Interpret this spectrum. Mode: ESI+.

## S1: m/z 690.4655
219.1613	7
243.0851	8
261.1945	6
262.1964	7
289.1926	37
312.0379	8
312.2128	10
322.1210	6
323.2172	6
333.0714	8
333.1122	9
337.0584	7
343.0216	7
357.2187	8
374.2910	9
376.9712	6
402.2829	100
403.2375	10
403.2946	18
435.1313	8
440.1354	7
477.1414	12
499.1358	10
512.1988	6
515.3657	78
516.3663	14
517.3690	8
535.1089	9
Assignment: Ranked ion formulas (unconfirmed): C36H65N3NaO8+ 0.15. Elutes at 3.9 min.

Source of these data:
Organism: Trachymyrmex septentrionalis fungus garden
MS platform: maXis
Study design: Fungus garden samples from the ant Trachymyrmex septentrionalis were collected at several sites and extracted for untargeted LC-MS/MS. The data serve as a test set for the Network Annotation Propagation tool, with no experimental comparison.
Material: fungus garden
Extract: dichloromethane/methanol
Method: C18 reversed phase, ESI, maXis Q-TOF
Dataset: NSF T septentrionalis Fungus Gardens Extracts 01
